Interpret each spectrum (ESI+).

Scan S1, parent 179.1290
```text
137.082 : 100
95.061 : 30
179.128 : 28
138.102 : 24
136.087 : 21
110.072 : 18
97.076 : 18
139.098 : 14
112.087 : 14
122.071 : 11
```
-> Ion formula C9H15N4+; adduct and structure open. This scan alone may not settle the call. RT = 590 s.
Fragment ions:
179.128 = C9H15N4+ precursor
139.098 = C6H11N4+
138.102 = C7H12N3+
137.082 = C6H9N4+
136.087 = C7H10N3+
122.071 = C6H8N3+
112.087 = C5H10N3+
110.072 = C5H8N3+
97.076 = C5H9N2+
95.061 = C5H7N2+

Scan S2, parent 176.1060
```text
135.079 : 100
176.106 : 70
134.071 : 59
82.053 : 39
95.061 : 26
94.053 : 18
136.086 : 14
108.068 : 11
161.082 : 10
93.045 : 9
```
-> Low-mass fragments fit 134.071 C7H8N3+. RT = 577 s

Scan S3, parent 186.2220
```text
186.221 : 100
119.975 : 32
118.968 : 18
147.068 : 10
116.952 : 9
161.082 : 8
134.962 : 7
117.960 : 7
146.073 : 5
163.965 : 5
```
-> Best ion formula, uncertain: C12H28N+. This spectrum alone may not be enough to confirm it. RT = 571 s

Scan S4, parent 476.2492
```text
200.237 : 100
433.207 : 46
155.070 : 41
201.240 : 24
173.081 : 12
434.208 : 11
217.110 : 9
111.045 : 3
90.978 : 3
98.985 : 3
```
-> Formula candidates: C22H38NO10+ (68% of fragment height); C20H39NNaO10+ (71% of fragment height). RT = 574 s

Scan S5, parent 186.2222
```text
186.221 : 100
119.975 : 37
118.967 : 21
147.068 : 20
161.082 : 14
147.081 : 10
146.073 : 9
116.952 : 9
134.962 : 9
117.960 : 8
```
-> Best ion formula, uncertain: C12H28N+. May be an in-source fragment. Much of the strong signal is not assigned to this ion. RT = 583 s

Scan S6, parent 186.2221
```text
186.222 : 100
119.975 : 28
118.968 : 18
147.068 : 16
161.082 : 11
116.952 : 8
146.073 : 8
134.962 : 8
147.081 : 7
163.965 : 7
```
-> Best ion formula, uncertain: C12H28N+. May be an in-source fragment. RT = 577 s

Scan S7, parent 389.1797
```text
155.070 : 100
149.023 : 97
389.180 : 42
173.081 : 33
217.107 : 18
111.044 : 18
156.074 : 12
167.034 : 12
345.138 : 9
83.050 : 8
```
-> Tentatively 1,4,7,14,17-pentaoxacyclotricosane-8,13,18,23-tetrone, O=C1CCCCC(=O)OCCOC(=O)CCCCC(=O)OCCOCCO1 (C18H28O9, [M+H]+). RT = 579 s.
Chance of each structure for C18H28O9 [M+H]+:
1,4,7,14,17-pentaoxacyclotricosane-8,13,18,23-tetrone, O=C1CCCCC(=O)OCCOC(=O)CCCCC(=O)OCCOCCO1 (65%)
something else (35%)
Fragment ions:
389.180 = C18H29O9+ precursor
173.081 = C8H13O4+
167.034 = C8H7O4+
155.070 = C8H11O3+
149.023 = C8H5O3+
111.044 = C6H7O2+
83.050 = C5H7O+

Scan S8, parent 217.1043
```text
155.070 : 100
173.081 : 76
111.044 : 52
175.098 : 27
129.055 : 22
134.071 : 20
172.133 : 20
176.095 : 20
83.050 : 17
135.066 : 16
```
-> Low-mass fragments fit 134.071 C7H8N3+. RT = 585 s

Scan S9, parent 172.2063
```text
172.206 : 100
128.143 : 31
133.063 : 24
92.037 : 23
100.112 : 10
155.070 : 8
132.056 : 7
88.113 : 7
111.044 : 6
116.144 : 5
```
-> Best ion formula, uncertain: C11H26N+. This spectrum alone may not be enough to confirm it. RT = 579 s

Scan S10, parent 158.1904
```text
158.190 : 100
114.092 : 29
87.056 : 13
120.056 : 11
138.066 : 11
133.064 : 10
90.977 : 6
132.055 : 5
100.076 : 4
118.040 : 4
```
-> Not annotated. RT = 567 s

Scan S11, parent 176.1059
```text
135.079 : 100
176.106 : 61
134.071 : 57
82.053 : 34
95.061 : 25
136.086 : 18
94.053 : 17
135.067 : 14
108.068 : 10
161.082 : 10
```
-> Low-mass fragments fit 134.071 C7H8N3+. RT = 583 s

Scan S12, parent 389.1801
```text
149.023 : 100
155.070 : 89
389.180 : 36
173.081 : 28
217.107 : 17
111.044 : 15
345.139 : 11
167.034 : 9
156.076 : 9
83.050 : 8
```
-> Tentatively 1,4,7,14,17-pentaoxacyclotricosane-8,13,18,23-tetrone, O=C1CCCCC(=O)OCCOC(=O)CCCCC(=O)OCCOCCO1 (C18H28O9, [M+H]+). RT = 568 s.
Chance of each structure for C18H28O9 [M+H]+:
1,4,7,14,17-pentaoxacyclotricosane-8,13,18,23-tetrone, O=C1CCCCC(=O)OCCOC(=O)CCCCC(=O)OCCOCCO1 (64%)
something else (36%)
Fragment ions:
389.180 = C18H29O9+ precursor
173.081 = C8H13O4+
167.034 = C8H7O4+
155.070 = C8H11O3+
149.023 = C8H5O3+
111.044 = C6H7O2+
83.050 = C5H7O+

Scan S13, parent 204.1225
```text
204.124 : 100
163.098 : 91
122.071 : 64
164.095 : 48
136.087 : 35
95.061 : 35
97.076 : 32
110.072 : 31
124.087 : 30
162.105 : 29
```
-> Best ion formula, uncertain: C9H18NO4+. This spectrum alone may not be enough to confirm it. RT = 588 s

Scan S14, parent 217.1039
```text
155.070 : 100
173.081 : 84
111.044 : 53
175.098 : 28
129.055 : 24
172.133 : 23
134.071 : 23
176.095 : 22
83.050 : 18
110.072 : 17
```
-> No confident match or formula. RT = 579 s

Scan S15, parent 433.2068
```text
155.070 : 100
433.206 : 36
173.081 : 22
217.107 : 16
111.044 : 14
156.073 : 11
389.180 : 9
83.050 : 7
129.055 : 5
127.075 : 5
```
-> Tentatively Lactone G (AA-DEG), O=C1CCCCC(=O)OCCOCCO1 (C10H16O5, [2M+H]+). Another ion of the same compound would help confirm this. RT = 567 s.
Fragment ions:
433.206 = C20H33O10+ precursor
173.081 = C8H13O4+
155.070 = C8H11O3+
129.055 = C6H9O3+
127.075 = C7H11O2+
111.044 = C6H7O2+
83.050 = C5H7O+

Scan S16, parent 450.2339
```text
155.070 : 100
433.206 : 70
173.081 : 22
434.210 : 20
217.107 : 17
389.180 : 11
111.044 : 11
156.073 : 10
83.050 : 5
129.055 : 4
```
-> [M+NH4]+ of C20H32O10, probably 1,4,7,14,17,20-hexaoxacyclohexacosane-8,13,21,26-tetrone, O=C1CCCCC(=O)OCCOCCOC(=O)CCCCC(=O)OCCOCCO1. Class: Carboxylic acids and derivatives. RT = 568 s.
Chance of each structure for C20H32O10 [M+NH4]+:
1,4,7,14,17,20-hexaoxacyclohexacosane-8,13,21,26-tetrone, O=C1CCCCC(=O)OCCOCCOC(=O)CCCCC(=O)OCCOCCO1 (74%)
something else (26%)
Fragment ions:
433.206 = C20H33O10+
217.107 = C10H17O5+
173.081 = C8H13O4+
155.070 = C8H11O3+
111.044 = C6H7O2+
83.050 = C5H7O+

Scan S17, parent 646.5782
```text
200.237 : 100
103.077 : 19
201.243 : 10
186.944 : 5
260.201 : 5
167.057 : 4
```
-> Formula candidates: C41H76NO4+ (68% of fragment height). Assuming C41H76NO4+: fragments: 260.201 C17H26NO+, 200.237 C13H30N+, 103.077 C5H11O2+. RT = 586 s

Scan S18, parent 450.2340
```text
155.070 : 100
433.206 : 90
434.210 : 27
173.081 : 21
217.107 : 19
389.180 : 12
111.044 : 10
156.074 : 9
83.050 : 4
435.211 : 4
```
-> [M+NH4]+ of C20H32O10, probably 1,4,7,14,17,20-hexaoxacyclohexacosane-8,13,21,26-tetrone, O=C1CCCCC(=O)OCCOCCOC(=O)CCCCC(=O)OCCOCCO1. Class: Carboxylic acids and derivatives. RT = 585 s.
Chance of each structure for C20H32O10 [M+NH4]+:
1,4,7,14,17,20-hexaoxacyclohexacosane-8,13,21,26-tetrone, O=C1CCCCC(=O)OCCOCCOC(=O)CCCCC(=O)OCCOCCO1 (74%)
something else (26%)
Fragment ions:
433.206 = C20H33O10+
389.180 = C18H29O9+
217.107 = C10H17O5+
173.081 = C8H13O4+
155.070 = C8H11O3+
111.044 = C6H7O2+
83.050 = C5H7O+

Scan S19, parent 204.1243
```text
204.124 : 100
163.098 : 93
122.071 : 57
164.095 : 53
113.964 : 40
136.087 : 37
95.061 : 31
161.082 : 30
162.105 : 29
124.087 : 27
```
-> Ion formula C10H14N5+; adduct and structure open. RT = 574 s.
Fragment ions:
204.124 = C10H14N5+ precursor
136.087 = C7H10N3+
124.087 = C6H10N3+
122.071 = C6H8N3+
95.061 = C5H7N2+

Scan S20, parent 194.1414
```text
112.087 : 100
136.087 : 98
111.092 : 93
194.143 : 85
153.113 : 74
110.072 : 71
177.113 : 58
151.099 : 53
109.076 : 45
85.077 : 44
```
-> Formula candidates: C9H16N5+ (84% of fragment height). If right, neutral C9H15N5, [M+H]+. Assuming C9H16N5+: peaks explained: 151.099 C7H11N4+, 136.087 C7H10N3+, 112.087 C5H10N3+, 111.092 C6H11N2+, 110.072 C5H8N3+, 109.076 C6H9N2+, 85.077 C4H9N2+. RT = 580 s

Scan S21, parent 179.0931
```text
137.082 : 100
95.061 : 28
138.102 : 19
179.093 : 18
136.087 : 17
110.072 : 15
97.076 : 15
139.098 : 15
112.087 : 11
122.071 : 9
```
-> Likely formula C8H10N4O ([M+H]+, ion C8H11N4O+). RT = 577 s.
Fragment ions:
179.093 = C8H11N4O+ precursor
137.082 = C6H9N4+
136.087 = C7H10N3+
122.071 = C6H8N3+
112.087 = C5H10N3+
110.072 = C5H8N3+
97.076 = C5H9N2+
95.061 = C5H7N2+

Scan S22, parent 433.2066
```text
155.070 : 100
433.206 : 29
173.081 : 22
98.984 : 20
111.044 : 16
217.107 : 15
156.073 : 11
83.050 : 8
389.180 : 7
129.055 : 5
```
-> Tentatively Lactone G (AA-DEG), O=C1CCCCC(=O)OCCOCCO1 (C10H16O5, [2M+H]+). Another ion of the same compound would help confirm this. RT = 584 s.
Fragment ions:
433.206 = C20H33O10+ precursor
173.081 = C8H13O4+
155.070 = C8H11O3+
129.055 = C6H9O3+
111.044 = C6H7O2+
83.050 = C5H7O+

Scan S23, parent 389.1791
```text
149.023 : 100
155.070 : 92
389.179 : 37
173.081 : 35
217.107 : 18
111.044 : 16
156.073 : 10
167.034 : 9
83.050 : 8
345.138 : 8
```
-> Tentatively 1,4,7,14,17-pentaoxacyclotricosane-8,13,18,23-tetrone, O=C1CCCCC(=O)OCCOC(=O)CCCCC(=O)OCCOCCO1 (C18H28O9, [M+H]+). RT = 574 s.
Chance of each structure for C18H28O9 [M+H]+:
1,4,7,14,17-pentaoxacyclotricosane-8,13,18,23-tetrone, O=C1CCCCC(=O)OCCOC(=O)CCCCC(=O)OCCOCCO1 (65%)
something else (35%)
Fragment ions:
389.179 = C18H29O9+ precursor
217.107 = C10H17O5+
173.081 = C8H13O4+
167.034 = C8H7O4+
155.070 = C8H11O3+
149.023 = C8H5O3+
111.044 = C6H7O2+
83.050 = C5H7O+

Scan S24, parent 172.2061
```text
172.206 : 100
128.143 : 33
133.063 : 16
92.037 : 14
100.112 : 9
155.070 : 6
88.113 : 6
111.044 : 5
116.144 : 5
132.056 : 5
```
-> Likely formula C11H25N ([M+H]+, ion C11H26N+). Class: Organonitrogen compounds. This scan alone may not settle the call. RT = 573 s.
Fragment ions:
172.206 = C11H26N+ precursor
128.143 = C8H18N+
116.144 = C7H18N+
100.112 = C6H14N+
88.113 = C5H14N+

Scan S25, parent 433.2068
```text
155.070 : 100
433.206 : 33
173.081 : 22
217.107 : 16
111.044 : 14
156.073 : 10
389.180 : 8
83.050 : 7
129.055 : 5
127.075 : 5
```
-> Tentatively 1,4,7,14,17,20-hexaoxacyclohexacosane-8,13,21,26-tetrone, O=C1CCCCC(=O)OCCOCCOC(=O)CCCCC(=O)OCCOCCO1 (C20H32O10, [M+H]+). Class: Carboxylic acids and derivatives. RT = 573 s.
Chance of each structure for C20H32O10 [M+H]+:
1,4,7,14,17,20-hexaoxacyclohexacosane-8,13,21,26-tetrone, O=C1CCCCC(=O)OCCOCCOC(=O)CCCCC(=O)OCCOCCO1 (67%)
something else (33%)
Fragment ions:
433.206 = C20H33O10+ precursor
173.081 = C8H13O4+
155.070 = C8H11O3+
129.055 = C6H9O3+
127.075 = C7H11O2+
111.044 = C6H7O2+
83.050 = C5H7O+

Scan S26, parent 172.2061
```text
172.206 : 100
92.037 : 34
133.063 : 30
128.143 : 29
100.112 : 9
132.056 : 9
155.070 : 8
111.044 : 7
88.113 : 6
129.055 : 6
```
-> Best ion formula, uncertain: C11H26N+. This spectrum alone may not be enough to confirm it. RT = 585 s

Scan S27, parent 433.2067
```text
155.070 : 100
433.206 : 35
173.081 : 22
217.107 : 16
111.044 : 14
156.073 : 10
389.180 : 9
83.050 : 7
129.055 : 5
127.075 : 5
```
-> Tentatively 1,4,7,14,17,20-hexaoxacyclohexacosane-8,13,21,26-tetrone, O=C1CCCCC(=O)OCCOCCOC(=O)CCCCC(=O)OCCOCCO1 (C20H32O10, [M+H]+). Class: Carboxylic acids and derivatives. RT = 578 s.
Chance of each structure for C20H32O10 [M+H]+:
1,4,7,14,17,20-hexaoxacyclohexacosane-8,13,21,26-tetrone, O=C1CCCCC(=O)OCCOCCOC(=O)CCCCC(=O)OCCOCCO1 (67%)
something else (33%)
Fragment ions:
433.206 = C20H33O10+ precursor
173.081 = C8H13O4+
155.070 = C8H11O3+
129.055 = C6H9O3+
127.075 = C7H11O2+
111.044 = C6H7O2+
83.050 = C5H7O+

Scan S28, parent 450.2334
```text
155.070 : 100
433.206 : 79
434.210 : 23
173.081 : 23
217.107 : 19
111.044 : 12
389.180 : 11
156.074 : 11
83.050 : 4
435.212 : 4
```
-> [M+NH4]+ of C20H32O10, probably 1,4,7,14,17,20-hexaoxacyclohexacosane-8,13,21,26-tetrone, O=C1CCCCC(=O)OCCOCCOC(=O)CCCCC(=O)OCCOCCO1. Class: Carboxylic acids and derivatives. RT = 573 s.
Chance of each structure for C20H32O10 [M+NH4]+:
1,4,7,14,17,20-hexaoxacyclohexacosane-8,13,21,26-tetrone, O=C1CCCCC(=O)OCCOCCOC(=O)CCCCC(=O)OCCOCCO1 (74%)
something else (26%)
Fragment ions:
433.206 = C20H33O10+
389.180 = C18H29O9+
173.081 = C8H13O4+
155.070 = C8H11O3+
111.044 = C6H7O2+
83.050 = C5H7O+

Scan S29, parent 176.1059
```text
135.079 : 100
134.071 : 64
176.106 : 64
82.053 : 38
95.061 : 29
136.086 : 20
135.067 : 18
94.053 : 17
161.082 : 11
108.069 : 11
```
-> Low-mass fragments fit 134.071 C7H8N3+. RT = 571 s

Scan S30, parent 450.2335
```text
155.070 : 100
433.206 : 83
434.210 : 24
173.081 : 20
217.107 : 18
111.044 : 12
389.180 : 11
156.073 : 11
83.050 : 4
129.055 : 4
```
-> [M+NH4]+ of C20H32O10, probably 1,4,7,14,17,20-hexaoxacyclohexacosane-8,13,21,26-tetrone, O=C1CCCCC(=O)OCCOCCOC(=O)CCCCC(=O)OCCOCCO1. Class: Carboxylic acids and derivatives. RT = 579 s.
Chance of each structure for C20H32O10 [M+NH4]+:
1,4,7,14,17,20-hexaoxacyclohexacosane-8,13,21,26-tetrone, O=C1CCCCC(=O)OCCOCCOC(=O)CCCCC(=O)OCCOCCO1 (74%)
something else (26%)
Fragment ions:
433.206 = C20H33O10+
389.180 = C18H29O9+
173.081 = C8H13O4+
155.070 = C8H11O3+
129.055 = C6H9O3+
111.044 = C6H7O2+
83.050 = C5H7O+

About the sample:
Species: Homo sapiens
Acquired on: Q Exactive
Preparation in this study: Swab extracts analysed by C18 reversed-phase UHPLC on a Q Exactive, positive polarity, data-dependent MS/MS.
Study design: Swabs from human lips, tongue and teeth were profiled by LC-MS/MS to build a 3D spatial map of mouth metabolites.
Method: C18 RP-UHPLC, Q Exactive, positive mode
Material: mouth swab
Project: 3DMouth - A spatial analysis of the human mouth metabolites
Keywords: Human, Swab, Mouth, Teeth
Repository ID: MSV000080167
